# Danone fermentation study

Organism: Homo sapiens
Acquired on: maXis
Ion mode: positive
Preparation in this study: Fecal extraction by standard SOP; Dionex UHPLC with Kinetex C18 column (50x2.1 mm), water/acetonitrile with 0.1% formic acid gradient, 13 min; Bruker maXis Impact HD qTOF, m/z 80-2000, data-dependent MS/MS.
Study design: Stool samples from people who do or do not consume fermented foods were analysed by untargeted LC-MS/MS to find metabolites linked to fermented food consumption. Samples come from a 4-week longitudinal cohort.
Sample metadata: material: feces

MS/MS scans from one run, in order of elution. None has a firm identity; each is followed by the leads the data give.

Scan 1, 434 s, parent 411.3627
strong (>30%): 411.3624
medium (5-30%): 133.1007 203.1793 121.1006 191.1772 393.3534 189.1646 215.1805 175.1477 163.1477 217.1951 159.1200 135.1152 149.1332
Tentative composition C29H47O+.

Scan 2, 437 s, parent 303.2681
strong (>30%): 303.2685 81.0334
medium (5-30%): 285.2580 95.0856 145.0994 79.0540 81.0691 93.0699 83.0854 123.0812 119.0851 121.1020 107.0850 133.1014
Ion formula C21H35O+; adduct and structure open. This scan alone may not settle the call. Confidence 0.94.
Fragment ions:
303.2685 = precursor
285.2580 = C21H33+
133.1014 = C10H13+
119.0851 = C9H11+
107.0850 = C8H11+
95.0856 = C7H11+
93.0699 = C7H9+
83.0854 = C6H11+
81.0691 = C6H9+
81.0334 = C5H5O+
79.0540 = C6H7+

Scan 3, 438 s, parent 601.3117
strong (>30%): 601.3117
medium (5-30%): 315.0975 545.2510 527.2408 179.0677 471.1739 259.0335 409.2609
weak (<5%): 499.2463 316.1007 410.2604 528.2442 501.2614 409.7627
C28H51NaO10P+; most likely C28H51O10P as [M+Na]+. No structure assigned. Confidence 0.83.
Fragment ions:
601.3117 = precursor
501.2614 = C25H42O8P+
499.2463 = C25H40O8P+
471.1739 = C20H33NaO9P+
259.0335 = C8H13NaO6P+
179.0677 = C8H12NaO3+

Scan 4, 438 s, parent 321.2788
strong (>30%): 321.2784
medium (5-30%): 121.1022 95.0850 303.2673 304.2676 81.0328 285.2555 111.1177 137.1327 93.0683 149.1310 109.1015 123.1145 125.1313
Ion formula C21H37O2+; adduct and structure open.

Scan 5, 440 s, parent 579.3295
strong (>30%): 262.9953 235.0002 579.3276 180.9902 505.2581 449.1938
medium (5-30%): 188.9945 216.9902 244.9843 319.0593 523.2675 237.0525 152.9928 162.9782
Tentative composition C28H52O10P+. Confidence 0.67.
Fragment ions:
579.3276 = precursor
523.2675 = C24H44O10P+
449.1938 = C20H34O9P+
262.9953 = C8H8O8P+
244.9843 = C8H6O7P+
237.0525 = C8H14O6P+
235.0002 = C7H8O7P+
216.9902 = C7H6O6P+
188.9945 = C6H6O5P+
180.9902 = C4H6O6P+
162.9782 = C4H4O5P+

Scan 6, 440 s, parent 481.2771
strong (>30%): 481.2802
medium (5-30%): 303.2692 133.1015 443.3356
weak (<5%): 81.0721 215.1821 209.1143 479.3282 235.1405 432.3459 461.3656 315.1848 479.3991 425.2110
Small ions: 133.1015 C10H13+.

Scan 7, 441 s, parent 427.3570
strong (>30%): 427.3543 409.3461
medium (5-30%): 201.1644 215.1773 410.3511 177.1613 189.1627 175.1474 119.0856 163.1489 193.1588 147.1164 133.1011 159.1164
C29H47O2+; most likely C29H46O2 as [M+H]+. No structure assigned. Confidence 0.79.
Fragment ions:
427.3543 = precursor
409.3461 = C29H45O+
193.1588 = C13H21O+
189.1627 = C14H21+
175.1474 = C13H19+
159.1164 = C12H15+
147.1164 = C11H15+
133.1011 = C10H13+
119.0856 = C9H11+

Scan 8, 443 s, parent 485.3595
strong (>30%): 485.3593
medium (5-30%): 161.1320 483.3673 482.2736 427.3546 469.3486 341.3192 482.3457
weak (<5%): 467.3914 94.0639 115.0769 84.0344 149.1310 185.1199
Tentative composition C29H50NaO4+. Another ion of the same compound would help confirm this.

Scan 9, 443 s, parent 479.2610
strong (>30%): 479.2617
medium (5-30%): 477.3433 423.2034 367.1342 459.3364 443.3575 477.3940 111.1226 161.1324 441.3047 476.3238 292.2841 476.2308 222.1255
Tentative composition C24H40NaO8+. This scan alone may not settle the call.

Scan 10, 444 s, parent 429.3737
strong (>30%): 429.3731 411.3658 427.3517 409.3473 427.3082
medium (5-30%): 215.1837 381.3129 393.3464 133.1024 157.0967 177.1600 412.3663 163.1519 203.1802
Tentative composition C29H49O2+.

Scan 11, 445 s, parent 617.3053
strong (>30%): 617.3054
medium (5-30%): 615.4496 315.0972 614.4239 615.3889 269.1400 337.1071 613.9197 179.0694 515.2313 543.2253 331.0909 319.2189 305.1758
Unknown.

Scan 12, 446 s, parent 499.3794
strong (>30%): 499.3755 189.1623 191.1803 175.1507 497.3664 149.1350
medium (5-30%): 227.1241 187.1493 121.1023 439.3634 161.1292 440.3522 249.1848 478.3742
Tentative composition C32H51O4+.

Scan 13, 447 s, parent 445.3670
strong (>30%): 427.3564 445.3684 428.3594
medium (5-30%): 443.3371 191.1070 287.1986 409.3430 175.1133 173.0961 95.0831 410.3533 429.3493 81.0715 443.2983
C29H49O3+; most likely C29H48O3 as [M+H]+. No structure assigned. Confidence 0.80.
Fragment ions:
445.3684 = precursor
427.3564 = C29H47O2+
287.1986 = C19H27O2+
191.1070 = C12H15O2+
173.0961 = C12H13O+
Chance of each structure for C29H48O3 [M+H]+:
CCC(CCC(C)C1CCC2C1(C)CCC1C23C=CC2(CC(O)CCC12C)OO3)C(C)C: 0.14
CC(C)C(C)C(C)CC(C)C1CCC2C1(C)CCC1C23C=CC2(CC(O)CCC12C)OO3: 0.04
not listed: 0.82

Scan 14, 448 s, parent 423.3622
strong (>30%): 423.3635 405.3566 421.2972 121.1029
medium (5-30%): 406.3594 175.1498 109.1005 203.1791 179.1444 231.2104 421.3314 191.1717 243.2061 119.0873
Tentative composition C30H47O+.

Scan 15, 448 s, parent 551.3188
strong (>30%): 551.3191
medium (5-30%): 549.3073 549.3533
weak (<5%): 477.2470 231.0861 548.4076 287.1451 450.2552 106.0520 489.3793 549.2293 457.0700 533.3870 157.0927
Tentative composition C28H48NaO9+.

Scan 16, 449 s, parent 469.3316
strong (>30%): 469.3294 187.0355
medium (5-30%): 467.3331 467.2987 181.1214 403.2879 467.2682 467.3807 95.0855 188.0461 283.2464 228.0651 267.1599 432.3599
Tentative composition C30H45O4+.

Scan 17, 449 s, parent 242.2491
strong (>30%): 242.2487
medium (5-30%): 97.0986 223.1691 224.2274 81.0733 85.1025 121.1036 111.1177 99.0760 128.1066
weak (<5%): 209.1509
Tentative composition C15H32NO+. This scan alone may not settle the call.

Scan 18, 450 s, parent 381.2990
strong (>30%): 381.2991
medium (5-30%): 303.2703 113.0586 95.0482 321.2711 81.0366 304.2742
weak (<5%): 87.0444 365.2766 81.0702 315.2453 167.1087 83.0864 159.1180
Tentative composition C23H41O4+. This scan alone may not settle the call.

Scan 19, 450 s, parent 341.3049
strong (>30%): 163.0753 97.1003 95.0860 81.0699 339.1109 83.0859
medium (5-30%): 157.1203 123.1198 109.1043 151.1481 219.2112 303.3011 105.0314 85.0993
Ion formula C21H41O3+; adduct and structure open. This scan alone may not settle the call.

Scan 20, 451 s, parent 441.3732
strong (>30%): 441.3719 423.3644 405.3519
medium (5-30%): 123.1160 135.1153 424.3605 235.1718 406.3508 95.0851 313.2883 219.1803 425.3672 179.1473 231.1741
Ion formula C30H49O2+; adduct and structure open.

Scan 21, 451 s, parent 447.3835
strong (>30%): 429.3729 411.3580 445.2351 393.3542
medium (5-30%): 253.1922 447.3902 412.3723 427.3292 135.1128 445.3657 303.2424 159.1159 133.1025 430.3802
Ion formula C29H51O3+; adduct and structure open.

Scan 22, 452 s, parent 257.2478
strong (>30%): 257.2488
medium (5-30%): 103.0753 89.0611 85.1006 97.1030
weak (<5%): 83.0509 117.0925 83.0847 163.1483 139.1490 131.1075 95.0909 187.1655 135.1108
Small ions: 103.0753 C5H11O2+, 85.1006 C6H13+, 83.0847 C6H11+.

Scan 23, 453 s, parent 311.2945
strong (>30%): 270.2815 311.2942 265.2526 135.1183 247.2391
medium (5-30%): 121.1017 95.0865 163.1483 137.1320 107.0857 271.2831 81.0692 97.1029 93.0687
Ion formula C20H39O2+; adduct and structure open. This scan alone may not settle the call.

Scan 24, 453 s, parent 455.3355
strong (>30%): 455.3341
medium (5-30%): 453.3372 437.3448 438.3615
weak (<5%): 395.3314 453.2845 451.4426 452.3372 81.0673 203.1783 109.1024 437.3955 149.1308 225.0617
No annotation.

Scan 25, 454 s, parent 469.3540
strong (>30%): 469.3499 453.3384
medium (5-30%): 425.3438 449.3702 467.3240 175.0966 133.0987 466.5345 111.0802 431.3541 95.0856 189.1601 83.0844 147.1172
Small ions: 147.1172 C11H15+, 111.0802 C7H11O+, 95.0856 C7H11+.

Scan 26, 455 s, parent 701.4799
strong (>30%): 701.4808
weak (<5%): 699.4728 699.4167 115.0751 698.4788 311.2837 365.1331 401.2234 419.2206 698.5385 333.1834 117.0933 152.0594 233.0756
Tentative composition C36H70NaO11+. This scan alone may not settle the call.

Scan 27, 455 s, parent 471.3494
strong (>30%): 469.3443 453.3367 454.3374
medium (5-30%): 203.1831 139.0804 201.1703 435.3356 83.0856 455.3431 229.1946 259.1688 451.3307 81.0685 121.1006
Tentative composition C30H47O4+. This scan alone may not settle the call.

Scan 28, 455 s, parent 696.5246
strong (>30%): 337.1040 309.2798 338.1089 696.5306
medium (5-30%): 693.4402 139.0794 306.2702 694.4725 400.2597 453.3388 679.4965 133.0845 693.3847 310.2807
Tentative composition C36H74NO11+. This scan alone may not settle the call.

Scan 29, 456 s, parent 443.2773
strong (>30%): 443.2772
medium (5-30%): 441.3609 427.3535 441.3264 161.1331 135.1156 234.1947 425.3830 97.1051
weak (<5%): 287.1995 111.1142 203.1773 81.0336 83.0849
Small ions: 83.0849 C6H11+, 81.0336 C5H5O+.
